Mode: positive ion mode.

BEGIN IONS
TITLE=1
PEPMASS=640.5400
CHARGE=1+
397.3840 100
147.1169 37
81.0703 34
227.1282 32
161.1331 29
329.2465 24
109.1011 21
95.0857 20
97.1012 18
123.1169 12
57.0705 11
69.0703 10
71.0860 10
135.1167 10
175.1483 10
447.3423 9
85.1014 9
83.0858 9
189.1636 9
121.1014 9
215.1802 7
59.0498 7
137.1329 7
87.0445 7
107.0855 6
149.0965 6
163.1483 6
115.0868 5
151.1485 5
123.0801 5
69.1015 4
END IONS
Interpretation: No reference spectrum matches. Formula: undetermined. Fragments with one fitting formula: 163.1483 C12H19+, 161.1331 C12H17+, 147.1169 C11H15+, 137.1329 C10H17+, 135.1167 C10H15+, 123.1169 C9H15+, 115.0868 C5H11N2O+, 109.1011 C8H13+, 107.0855 C8H11+, 97.1012 C7H13+, 95.0857 C7H11+, 87.0445 C4H7O2+, 85.1014 C6H13+, 83.0858 C6H11+, 81.0703 C6H9+, 71.0860 C5H11+, 69.0703 C5H9+, 59.0498 C3H7O+, 57.0705 C4H9+. Retention 455 s.

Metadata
Sample origin: Homo sapiens
Acquired on: Q Exactive
Run details: material: arm skin; clinical group: healthy; extract: ethanol-water (9:1); method: C18 positive ESI, Q Exactive
Title: Amerindians UrbanizationGradient
